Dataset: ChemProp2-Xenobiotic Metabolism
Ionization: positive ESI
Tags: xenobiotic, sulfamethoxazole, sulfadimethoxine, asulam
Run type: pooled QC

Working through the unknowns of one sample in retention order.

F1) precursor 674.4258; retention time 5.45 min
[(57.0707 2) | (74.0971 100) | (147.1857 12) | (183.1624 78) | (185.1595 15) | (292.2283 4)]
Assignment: Tentative formulas, best first: C38H60NO9+ (61% of fragment height). Small ions: 74.0971 C4H12N+.

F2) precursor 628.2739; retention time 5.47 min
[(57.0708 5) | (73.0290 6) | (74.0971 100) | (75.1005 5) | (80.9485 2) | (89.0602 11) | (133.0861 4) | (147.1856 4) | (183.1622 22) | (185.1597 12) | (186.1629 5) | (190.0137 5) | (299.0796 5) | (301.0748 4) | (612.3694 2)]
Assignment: Tentative formulas, best first: C31H43NNaO11+ (64% of fragment height). Small ions: 89.0602 C4H9O2+, 74.0971 C4H12N+, 73.0290 C3H5O2+.

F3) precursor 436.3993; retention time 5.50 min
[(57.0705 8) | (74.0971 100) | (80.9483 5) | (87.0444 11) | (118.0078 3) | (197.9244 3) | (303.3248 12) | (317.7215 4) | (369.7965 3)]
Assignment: Composition C24H54NO5+; not identified further. Likely class: Organooxygen compounds. A better scan would help confirm this.
Peaks:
57.0705 = C4H9+
87.0444 = C4H7O2+

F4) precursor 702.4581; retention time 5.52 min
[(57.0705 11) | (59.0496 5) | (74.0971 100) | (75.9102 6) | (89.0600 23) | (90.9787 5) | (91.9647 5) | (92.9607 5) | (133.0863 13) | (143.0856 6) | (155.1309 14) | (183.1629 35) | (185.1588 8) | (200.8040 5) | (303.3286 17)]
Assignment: Tentative formulas, best first: C40H64NO9+ (66% of fragment height). Top candidate: [M+H]+ of C40H63NO9. Assuming C40H64NO9+: peaks explained: 143.0856 C11H11+, 74.0971 C4H12N+, 59.0496 C3H7O+, 57.0705 C4H9+.

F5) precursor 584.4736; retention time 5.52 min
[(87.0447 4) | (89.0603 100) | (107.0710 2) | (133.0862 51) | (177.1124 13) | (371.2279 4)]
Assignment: Tentatively CCCCCCCCCCCCCCOCCOCCOCCOCCOCCOCCOCCOCCO or a related isomer (C30H62O9, [M+NH4]+). Likely class: Organooxygen compounds.
Possible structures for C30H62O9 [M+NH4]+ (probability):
CCCCCCCCCCCCCCOCCOCCOCCOCCOCCOCCOCCOCCO: 60%
none of these: 40%
Peaks:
87.0447 = C4H7O2+
89.0603 = C4H9O2+
133.0862 = C6H13O3+
177.1124 = C8H17O4+

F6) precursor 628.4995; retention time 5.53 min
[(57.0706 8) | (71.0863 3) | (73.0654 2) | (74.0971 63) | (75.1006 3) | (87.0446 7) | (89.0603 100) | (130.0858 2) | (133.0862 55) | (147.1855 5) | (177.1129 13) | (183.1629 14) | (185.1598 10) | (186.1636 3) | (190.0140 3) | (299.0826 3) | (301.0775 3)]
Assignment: Tentative composition C32H70NO10+. Likely class: Organooxygen compounds.
Peaks:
57.0706 = C4H9+
87.0446 = C4H7O2+
89.0603 = C4H9O2+
133.0862 = C6H13O3+
177.1129 = C8H17O4+

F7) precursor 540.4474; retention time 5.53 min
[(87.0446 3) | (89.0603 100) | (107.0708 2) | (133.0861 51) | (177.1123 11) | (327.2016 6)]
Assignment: Tentatively CCCCCCCCCCCCCCOCCOCCOCCOCCOCCOCCOCCO or a related isomer (C28H58O8, [M+NH4]+). Likely class: Organooxygen compounds.
Possible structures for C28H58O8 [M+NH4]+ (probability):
CCCCCCCCCCCCCCOCCOCCOCCOCCOCCOCCOCCO: 60%
none of these: 40%
Peaks:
327.2016 = C14H31O8+

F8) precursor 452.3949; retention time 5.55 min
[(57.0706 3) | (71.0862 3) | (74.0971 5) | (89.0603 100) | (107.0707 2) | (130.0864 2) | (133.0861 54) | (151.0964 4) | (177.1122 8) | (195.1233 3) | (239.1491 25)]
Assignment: Likely CCCCCCCCCCCCCCOCCOCCOCCOCCOCCO or a close isomer (C24H50O6, [M+NH4]+). Likely class: Organooxygen compounds.
Possible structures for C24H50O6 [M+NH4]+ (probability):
CCCCCCCCCCCCCCOCCOCCOCCOCCOCCO: 75%
none of these: 25%
Peaks:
151.0964 = C6H15O4+
239.1491 = C10H23O6+

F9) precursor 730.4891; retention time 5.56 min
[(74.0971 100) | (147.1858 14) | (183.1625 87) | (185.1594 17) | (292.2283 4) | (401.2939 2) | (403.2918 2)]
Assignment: Tentative formulas, best first: C42H68NO9+ (67% of fragment height). Small ions: 74.0971 C4H12N+.

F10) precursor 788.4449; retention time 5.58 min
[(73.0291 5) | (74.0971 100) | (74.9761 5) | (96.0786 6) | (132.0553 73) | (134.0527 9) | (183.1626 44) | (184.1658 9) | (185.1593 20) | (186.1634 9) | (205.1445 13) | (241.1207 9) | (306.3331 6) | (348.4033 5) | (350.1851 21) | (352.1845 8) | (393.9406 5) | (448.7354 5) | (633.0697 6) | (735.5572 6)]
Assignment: Small ions: 132.0553 C7H6N3+, 74.0971 C4H12N+, 73.0291 C3H5O2+.

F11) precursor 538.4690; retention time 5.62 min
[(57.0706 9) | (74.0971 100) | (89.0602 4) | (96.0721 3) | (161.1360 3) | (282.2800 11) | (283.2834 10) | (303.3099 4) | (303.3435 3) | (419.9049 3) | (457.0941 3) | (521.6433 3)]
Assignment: Small ions: 74.0971 C4H12N+, 57.0706 C4H9+.

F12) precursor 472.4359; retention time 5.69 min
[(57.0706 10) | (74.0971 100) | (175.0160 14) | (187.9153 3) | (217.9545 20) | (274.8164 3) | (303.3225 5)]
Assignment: Tentative composition C28H58NO4+. A better scan would help confirm this.
Peaks:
57.0706 = C4H9+
74.0971 = C4H12N+

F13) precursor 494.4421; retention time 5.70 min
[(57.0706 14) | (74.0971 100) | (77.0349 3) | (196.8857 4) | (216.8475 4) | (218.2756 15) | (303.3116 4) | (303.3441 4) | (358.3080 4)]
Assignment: Small ions: 74.0971 C4H12N+, 57.0706 C4H9+.

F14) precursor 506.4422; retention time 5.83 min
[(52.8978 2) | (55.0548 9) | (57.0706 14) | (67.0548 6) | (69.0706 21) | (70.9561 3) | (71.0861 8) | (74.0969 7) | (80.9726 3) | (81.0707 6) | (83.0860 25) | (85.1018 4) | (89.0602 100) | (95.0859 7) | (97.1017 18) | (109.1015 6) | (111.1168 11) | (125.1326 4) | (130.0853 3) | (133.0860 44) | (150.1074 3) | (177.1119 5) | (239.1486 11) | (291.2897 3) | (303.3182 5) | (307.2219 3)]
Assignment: Tentatively CCCCCCCCC=CCCCCCCCCOCCOCCOCCOCCOCCO or a related isomer (C28H56O6, [M+NH4]+).
Possible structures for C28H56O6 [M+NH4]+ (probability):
CCCCCCCCC=CCCCCCCCCOCCOCCOCCOCCOCCO: 60%
none of these: 40%
Peaks:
55.0548 = C4H7+
57.0706 = C4H9+
67.0548 = C5H7+
69.0706 = C5H9+
71.0861 = C5H11+
81.0707 = C6H9+
83.0860 = C6H11+
85.1018 = C6H13+
95.0859 = C7H11+
97.1017 = C7H13+
109.1015 = C8H13+
111.1168 = C8H15+
125.1326 = C9H17+
239.1486 = C10H23O6+

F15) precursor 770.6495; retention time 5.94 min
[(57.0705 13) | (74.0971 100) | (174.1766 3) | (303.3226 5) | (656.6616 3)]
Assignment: Small ions: 74.0971 C4H12N+, 57.0705 C4H9+.

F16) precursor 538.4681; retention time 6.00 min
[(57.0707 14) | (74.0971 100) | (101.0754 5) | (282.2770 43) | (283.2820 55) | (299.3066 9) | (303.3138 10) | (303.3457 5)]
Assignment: Tentative composition C29H64NO7+. A better scan would help confirm this.
Peaks:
57.0707 = C4H9+

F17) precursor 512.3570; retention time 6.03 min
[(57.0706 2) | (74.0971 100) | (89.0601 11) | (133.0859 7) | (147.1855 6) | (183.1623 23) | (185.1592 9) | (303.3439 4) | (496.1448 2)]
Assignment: Tentative formulas, best first: C28H50NO7+ (64% of fragment height). Small ions: 89.0601 C4H9O2+, 74.0971 C4H12N+.

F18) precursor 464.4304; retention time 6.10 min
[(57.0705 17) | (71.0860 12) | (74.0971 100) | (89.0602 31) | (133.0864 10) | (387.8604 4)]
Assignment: Small ions: 133.0864 C6H13O3+, 89.0602 C4H9O2+, 74.0971 C4H12N+, 71.0860 C5H11+, 57.0705 C4H9+.

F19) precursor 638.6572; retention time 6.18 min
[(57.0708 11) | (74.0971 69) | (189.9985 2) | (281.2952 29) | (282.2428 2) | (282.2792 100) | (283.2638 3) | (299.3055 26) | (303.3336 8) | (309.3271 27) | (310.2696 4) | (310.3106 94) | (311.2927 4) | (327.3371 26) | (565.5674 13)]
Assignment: Tentative formulas, best first: C40H84N3O2+ (78% of fragment height). Small ions: 74.0971 C4H12N+.
